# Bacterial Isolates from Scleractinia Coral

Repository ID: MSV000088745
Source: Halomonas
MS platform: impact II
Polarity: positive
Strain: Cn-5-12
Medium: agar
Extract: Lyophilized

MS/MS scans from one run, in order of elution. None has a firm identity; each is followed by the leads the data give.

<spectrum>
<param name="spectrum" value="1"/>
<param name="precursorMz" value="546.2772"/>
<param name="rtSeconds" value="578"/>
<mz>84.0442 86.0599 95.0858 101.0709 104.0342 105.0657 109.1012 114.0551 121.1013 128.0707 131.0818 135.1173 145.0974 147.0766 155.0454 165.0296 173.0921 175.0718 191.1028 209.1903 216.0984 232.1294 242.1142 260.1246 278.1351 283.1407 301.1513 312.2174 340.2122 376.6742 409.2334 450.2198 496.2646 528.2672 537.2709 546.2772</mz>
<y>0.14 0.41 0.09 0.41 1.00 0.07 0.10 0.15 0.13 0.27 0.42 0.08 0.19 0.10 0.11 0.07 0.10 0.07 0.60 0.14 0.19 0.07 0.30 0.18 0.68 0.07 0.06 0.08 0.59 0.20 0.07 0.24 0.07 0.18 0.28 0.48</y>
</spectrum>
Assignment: Mass differences fit H2O to 528.2672. Small ions: 131.0818 C5H11N2O2+, 128.0707 C6H10NO2+, 104.0342 C3H6NO3+, 101.0709 C4H9N2O+, 86.0599 C4H8NO+. Candidate ion formulas, none certain: C23H40N5O10+ 0.21.

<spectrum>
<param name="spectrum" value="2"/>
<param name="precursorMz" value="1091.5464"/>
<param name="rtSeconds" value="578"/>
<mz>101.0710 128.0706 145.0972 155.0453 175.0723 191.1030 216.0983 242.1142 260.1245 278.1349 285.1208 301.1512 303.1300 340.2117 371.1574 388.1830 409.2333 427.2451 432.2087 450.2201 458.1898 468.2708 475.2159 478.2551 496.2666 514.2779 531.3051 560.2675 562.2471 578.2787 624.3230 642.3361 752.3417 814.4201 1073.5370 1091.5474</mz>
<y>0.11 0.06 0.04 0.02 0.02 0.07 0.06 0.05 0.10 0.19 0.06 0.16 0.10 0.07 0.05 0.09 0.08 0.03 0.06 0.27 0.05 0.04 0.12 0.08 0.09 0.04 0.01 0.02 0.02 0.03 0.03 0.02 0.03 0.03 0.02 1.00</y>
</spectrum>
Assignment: Likely formula C46H78N10O20 ([M+H]+, ion C46H79N10O20+). Class: Carboxylic acids and derivatives.
Candidates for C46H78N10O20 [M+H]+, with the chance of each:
Aquachelin C, CCCCCCC=CCCCCCC(=O)NC(C(=O)NC(CO)C(=O)NC(CO)C(=O)NC(CCC(N)=O)C(=O)NC(CCCN(O)C(C)=O)C(=O)NC(CO)C(=O)NC(CCCN(O)C(C)=O)C(=O)O)C(O)C(=O)O, p=0.36
something else, p=0.64

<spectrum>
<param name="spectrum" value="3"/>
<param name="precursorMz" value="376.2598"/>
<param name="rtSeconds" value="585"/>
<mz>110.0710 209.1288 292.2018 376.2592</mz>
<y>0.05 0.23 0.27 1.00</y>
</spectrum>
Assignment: Main product ions: 292.2018 C16H26N3O2+, 209.1288 C11H17N2O2+, 110.0710 C5H8N3+. [M+H]+ of C21H33N3O3; best candidate, uncertain: CC(C)(C)C(=O)Nc1cc(NC(=O)C(C)(C)C)cc(NC(=O)C(C)(C)C)c1.
Candidates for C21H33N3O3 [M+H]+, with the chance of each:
CC(C)(C)C(=O)Nc1cc(NC(=O)C(C)(C)C)cc(NC(=O)C(C)(C)C)c1, p=0.54
CC(C)CC(=O)Nc1cc(NC(=O)C(C)(C)C)cc(NC(=O)C(C)(C)C)c1, p=0.05
N-[3,5-bis(2-methylbutanoylamino)phenyl]-2-methylbutanamide, CCC(C)C(=O)Nc1cc(NC(=O)C(C)CC)cc(NC(=O)C(C)CC)c1, p=0.03
something else, p=0.38

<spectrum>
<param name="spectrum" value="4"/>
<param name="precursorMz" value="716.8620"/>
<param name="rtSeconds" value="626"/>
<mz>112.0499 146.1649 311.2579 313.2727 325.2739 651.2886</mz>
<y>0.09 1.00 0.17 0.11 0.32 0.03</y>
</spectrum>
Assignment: Small ions: 146.1649 C7H20N3+, 112.0499 C4H6N3O+.

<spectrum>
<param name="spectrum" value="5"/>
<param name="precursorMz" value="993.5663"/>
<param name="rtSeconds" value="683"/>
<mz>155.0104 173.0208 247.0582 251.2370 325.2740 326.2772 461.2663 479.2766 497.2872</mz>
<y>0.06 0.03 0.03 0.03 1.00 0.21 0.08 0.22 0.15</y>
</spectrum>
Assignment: Likely the lipid LPG 17:1 (C23H45O9P, [2M+H]+). This ion alone may not settle the call.

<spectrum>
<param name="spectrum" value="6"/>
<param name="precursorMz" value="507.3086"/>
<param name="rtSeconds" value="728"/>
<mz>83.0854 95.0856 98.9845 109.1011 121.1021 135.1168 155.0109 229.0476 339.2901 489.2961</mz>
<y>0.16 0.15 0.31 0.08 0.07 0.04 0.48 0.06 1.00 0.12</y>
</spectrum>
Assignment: Mass differences fit H2O to 489.2961. Likely formula C25H47O8P ([M+H]+, ion C25H48O8P+). Class: Glycerophospholipids.

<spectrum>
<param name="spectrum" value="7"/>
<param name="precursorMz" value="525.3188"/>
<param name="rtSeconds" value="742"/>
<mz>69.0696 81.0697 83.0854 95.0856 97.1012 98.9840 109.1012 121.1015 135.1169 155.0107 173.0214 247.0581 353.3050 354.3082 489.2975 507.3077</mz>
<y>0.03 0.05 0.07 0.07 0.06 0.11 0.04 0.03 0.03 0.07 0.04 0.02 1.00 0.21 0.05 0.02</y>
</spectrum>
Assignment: Fragment formulas: 353.3050 C22H41O3+, 98.9840 H4O4P+, 95.0856 C7H11+. Likely formula C25H49O9P ([M+H]+, ion C25H50O9P+). Class: Glycerophospholipids.

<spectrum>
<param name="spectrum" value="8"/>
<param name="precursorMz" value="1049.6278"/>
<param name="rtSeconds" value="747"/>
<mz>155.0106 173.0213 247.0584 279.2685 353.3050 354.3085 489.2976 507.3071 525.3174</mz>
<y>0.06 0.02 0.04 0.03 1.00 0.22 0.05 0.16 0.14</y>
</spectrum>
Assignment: A weak lead: LPG 19:1, C25H49O9P, [2M+H]+. This ion alone may not settle the call.

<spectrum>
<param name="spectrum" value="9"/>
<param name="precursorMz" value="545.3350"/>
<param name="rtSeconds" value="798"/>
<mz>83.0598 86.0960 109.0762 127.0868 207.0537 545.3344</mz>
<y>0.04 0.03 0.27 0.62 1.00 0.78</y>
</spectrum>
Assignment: Small ions: 127.0868 C6H11N2O+, 109.0762 C6H9N2+. Candidate ion formulas, none certain: C27H50N2O7P+ 0.43.

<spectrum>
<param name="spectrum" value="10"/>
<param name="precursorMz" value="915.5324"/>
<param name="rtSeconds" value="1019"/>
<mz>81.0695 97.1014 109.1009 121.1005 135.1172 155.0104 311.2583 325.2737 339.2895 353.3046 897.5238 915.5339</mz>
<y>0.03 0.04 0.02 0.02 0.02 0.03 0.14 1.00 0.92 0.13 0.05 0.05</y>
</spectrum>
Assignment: Peaks explained: 339.2895 C21H39O3+, 325.2737 C20H37O3+, 311.2583 C19H35O3+. Best ion formula, uncertain: C44H85O15P2+.
Candidates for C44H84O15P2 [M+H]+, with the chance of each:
CCCCCCCC=CCCCCCCCC(=O)OCC(O)COP(=O)(O)OCC(O)COP(=O)(O)OCC(O)COC(=O)CCCCCCCC=CCCCCCCCC (in silico), p=0.20
something else, p=0.80

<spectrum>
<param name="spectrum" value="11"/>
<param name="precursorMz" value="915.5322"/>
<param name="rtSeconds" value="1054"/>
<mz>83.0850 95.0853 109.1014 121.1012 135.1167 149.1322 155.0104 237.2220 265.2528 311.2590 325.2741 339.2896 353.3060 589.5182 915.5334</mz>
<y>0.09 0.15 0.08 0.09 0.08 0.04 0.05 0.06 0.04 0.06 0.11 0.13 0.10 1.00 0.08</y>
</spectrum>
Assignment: Small ions: 135.1167 C10H15+, 121.1012 C9H13+, 109.1014 C8H13+, 95.0853 C7H11+, 83.0850 C6H11+.

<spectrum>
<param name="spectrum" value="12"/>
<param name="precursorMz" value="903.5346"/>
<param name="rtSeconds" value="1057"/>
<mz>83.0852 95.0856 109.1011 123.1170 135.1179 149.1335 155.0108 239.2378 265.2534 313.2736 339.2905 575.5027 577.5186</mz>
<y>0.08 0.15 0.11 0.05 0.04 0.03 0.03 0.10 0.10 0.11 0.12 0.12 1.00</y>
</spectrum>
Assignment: Small ions: 123.1170 C9H15+, 109.1011 C8H13+, 95.0856 C7H11+, 83.0852 C6H11+.

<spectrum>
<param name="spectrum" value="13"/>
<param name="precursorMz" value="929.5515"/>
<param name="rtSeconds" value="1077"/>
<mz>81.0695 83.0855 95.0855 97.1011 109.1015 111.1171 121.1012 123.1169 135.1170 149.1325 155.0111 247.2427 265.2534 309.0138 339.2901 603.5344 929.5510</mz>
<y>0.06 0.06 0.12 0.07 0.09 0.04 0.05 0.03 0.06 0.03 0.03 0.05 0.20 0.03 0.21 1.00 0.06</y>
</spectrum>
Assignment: Fragments: 603.5344 C39H71O4+, 339.2901 C21H39O3+, 265.2534 C18H33O+, 109.1015 C8H13+, 97.1011 C7H13+, 95.0855 C7H11+. Likely formula C45H86O15P2 ([M+H]+, ion C45H87O15P2+).
Candidates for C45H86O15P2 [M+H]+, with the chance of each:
CCCCCCCCC=CCCCCCCCC(=O)OCC(COP(=O)(O)OCC(O)COP(=O)(O)OCC(O)CO)OC(=O)CCCCCCCC=CCCCCCCCC (in silico), p=0.14
something else, p=0.86

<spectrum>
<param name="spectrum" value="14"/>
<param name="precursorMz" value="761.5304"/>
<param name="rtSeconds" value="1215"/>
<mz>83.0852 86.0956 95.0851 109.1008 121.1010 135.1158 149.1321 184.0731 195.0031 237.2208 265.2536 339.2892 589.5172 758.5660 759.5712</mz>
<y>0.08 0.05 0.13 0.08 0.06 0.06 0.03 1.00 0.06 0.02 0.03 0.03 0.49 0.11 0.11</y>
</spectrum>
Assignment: Small ions: 121.1010 C9H13+, 109.1008 C8H13+, 95.0851 C7H11+, 83.0852 C6H11+.

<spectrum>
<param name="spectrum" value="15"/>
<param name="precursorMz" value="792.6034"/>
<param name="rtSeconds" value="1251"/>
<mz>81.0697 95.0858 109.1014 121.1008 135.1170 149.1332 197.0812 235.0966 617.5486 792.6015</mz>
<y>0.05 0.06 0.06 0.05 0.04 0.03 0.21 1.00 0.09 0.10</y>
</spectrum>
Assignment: Small ions: 109.1014 C8H13+, 95.0858 C7H11+, 81.0697 C6H9+.

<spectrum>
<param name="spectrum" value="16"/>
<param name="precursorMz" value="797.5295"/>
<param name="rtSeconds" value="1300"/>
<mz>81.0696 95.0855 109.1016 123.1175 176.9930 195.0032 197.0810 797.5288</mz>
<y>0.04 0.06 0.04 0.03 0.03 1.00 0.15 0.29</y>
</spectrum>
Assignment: Fragment formulas: 197.0810 C10H13O4+, 195.0032 C3H9NaO6P+, 95.0855 C7H11+. Best ion formula, uncertain: C42H79NaO10P+.
